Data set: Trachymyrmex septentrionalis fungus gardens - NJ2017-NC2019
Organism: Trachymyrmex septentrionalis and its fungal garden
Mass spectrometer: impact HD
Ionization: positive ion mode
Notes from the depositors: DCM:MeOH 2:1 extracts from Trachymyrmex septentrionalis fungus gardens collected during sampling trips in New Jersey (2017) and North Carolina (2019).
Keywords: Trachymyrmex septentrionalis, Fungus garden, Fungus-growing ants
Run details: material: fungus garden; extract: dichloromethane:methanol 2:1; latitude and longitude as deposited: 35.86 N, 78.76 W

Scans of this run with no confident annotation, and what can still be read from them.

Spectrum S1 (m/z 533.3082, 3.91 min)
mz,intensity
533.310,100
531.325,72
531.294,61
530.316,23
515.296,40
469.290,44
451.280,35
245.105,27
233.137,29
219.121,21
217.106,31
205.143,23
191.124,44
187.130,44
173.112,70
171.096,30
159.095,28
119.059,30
Losses from the precursor: H2O to 515.296, CH2O2 + H2O to 469.290.

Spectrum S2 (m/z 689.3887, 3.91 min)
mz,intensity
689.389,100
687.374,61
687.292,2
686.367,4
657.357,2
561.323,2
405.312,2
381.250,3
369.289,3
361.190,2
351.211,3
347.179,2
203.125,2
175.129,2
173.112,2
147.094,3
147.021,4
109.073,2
Ion formula probably C36H58NaO11+. This scan alone may not settle the call.

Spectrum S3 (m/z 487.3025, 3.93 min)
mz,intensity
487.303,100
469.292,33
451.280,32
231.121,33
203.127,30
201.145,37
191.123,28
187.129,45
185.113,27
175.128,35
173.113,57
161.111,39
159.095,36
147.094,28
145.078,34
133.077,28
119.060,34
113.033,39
Losses from the precursor: H2O to 469.292, 2 H2O to 451.280. By mass alone: 119.060 C7H7N2+.

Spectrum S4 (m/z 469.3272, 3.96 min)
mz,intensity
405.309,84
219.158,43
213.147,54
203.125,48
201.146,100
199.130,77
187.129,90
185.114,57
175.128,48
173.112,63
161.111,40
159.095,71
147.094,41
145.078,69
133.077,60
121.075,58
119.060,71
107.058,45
No confident match or formula.

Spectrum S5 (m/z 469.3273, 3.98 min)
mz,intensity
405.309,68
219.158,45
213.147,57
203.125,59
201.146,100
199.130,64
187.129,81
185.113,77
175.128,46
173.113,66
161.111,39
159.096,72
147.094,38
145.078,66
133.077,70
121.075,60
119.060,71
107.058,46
Losses from the precursor: CH2O2 + H2O to 405.309.

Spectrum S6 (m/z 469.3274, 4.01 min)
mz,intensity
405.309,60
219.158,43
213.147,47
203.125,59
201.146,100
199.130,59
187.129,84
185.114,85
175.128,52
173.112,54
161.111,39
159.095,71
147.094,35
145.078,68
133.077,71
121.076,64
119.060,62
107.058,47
By mass alone: 121.076 C7H9N2+.

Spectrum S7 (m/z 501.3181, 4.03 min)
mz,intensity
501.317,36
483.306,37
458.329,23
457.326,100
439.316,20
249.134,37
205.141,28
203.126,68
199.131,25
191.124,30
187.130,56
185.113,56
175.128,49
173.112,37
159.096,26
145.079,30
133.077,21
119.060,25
Losses from the precursor: H2O to 483.306. By mass alone: 119.060 C7H7N2+.

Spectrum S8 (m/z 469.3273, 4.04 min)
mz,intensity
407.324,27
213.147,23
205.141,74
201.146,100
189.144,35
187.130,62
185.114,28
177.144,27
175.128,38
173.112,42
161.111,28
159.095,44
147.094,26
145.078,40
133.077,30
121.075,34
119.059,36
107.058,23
Unassigned.
